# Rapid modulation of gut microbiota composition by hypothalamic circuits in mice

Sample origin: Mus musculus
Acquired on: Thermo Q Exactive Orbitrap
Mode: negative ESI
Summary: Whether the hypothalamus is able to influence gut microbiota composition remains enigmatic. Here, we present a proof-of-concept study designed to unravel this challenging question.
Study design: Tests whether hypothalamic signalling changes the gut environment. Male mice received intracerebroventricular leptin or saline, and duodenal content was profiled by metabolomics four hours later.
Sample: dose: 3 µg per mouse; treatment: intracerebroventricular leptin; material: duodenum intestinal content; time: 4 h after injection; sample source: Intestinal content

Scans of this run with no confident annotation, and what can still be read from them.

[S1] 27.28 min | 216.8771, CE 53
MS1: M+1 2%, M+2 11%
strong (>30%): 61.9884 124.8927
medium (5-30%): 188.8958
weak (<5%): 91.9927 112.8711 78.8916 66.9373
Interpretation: Reads as inorganic or metal-containing ion. Confidence 0.80.

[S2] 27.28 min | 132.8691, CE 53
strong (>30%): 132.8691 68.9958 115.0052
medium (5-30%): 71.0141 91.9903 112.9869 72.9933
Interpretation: No confident formula. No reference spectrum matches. The spectrum may be mixed.

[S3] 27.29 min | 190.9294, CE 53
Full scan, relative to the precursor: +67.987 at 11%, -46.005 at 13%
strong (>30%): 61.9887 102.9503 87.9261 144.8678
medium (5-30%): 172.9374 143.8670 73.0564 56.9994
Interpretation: Reads as inorganic or metal-containing ion. Confidence 0.80.

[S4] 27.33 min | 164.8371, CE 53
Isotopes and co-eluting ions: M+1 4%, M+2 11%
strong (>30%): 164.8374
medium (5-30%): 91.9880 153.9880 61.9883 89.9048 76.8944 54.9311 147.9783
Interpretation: Reads as inorganic or metal-containing ion. Confidence 0.65.

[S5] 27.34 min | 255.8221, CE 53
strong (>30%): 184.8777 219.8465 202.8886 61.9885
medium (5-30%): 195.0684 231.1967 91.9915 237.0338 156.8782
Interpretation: Reads as inorganic or metal-containing ion. Confidence 0.80.

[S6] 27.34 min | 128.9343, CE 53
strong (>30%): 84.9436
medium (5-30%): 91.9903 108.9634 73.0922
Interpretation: Reads as inorganic or metal-containing ion. Confidence 0.65. The spectrum may be mixed.

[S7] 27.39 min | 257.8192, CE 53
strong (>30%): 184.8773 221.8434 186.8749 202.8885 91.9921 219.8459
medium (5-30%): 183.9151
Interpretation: Reads as inorganic or metal-containing ion. Confidence 0.80.

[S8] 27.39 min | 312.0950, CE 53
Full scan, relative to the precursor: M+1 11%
strong (>30%): 134.0488 [C7H6N2O-•] 107.0376 [C6H5NO-•] 91.9920
medium (5-30%): 171.8213 53.0006
Interpretation: Ion formula probably C11H14N5O6-. Confidence 0.52.
Ranked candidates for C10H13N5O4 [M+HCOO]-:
  Adenosine, Nc1ncnc2c1ncn2C1OC(CO)C(O)C1O: 0.30
  other: 0.70

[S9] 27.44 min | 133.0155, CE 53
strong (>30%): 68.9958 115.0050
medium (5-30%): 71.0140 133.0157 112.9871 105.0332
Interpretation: Ion formula probably C5HN4O-. A better scan would help confirm this. The spectrum may be mixed.

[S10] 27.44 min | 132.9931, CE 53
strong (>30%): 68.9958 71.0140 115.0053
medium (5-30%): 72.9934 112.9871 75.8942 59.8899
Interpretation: By mass alone: 71.0140 C3H3O2-. No confident formula. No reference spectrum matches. The spectrum may be mixed.

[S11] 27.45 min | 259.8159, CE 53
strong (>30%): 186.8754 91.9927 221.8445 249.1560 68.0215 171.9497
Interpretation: Reads as inorganic or metal-containing ion. A better scan would help confirm this. Confidence 0.78.

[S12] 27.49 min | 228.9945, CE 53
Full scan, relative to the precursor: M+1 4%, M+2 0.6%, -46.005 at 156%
strong (>30%): 68.9959 [CF3-]
medium (5-30%): 112.9871 182.9896 [C3HF6O2- (CH2O2 lost)]
Interpretation: Ion formula probably C4H3F6O4-. Confidence 0.84.

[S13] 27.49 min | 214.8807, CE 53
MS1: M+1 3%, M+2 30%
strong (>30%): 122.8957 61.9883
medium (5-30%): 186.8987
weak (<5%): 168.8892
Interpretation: Reads as inorganic or metal-containing ion. Confidence 0.80.

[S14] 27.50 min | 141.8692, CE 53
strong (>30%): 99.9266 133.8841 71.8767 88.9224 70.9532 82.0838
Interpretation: Reads as inorganic or metal-containing ion. Confidence 0.65.

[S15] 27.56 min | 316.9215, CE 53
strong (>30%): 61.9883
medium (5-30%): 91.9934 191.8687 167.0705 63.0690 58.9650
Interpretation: Probably not a sample metabolite as such: salt cluster ion, N4O12Na3-. A better scan would help confirm this. Confidence 0.83.
